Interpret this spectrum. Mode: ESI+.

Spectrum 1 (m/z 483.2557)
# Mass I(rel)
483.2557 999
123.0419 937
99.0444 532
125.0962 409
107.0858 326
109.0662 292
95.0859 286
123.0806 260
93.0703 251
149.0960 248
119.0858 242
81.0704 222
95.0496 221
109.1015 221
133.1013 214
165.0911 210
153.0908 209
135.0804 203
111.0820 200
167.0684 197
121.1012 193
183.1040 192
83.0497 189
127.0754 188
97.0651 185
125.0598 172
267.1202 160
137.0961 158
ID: Ion formula probably C23H40NaO9+. Another ion of the same compound would help confirm this. tR 4.0 min.
Fragment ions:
483.2557: C23H40NaO9+ (precursor)
267.1202: C12H20NaO5+
167.0684: C7H12NaO3+
165.0911: C10H13O2+
153.0908: C9H13O2+
149.0960: C10H13O+
137.0961: C9H13O+
135.0804: C9H11O+
133.1013: C10H13+
127.0754: C7H11O2+
125.0962: C8H13O+
125.0598: C7H9O2+
123.0419: C5H8NaO2+
121.1012: C9H13+
119.0858: C9H11+
109.1015: C8H13+
107.0858: C8H11+
99.0444: C5H7O2+
97.0651: C6H9O+
95.0859: C7H11+
95.0496: C6H7O+
93.0703: C7H9+
83.0497: C5H7O+
81.0704: C6H9+

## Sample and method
Sample origin: Homo sapiens
MS platform: Q Exactive
Study design: Untargeted LC-MS/MS of human skin swabs collected after people interacted with public drinking fountains, as a course project.
This injection: material: skin swab
Data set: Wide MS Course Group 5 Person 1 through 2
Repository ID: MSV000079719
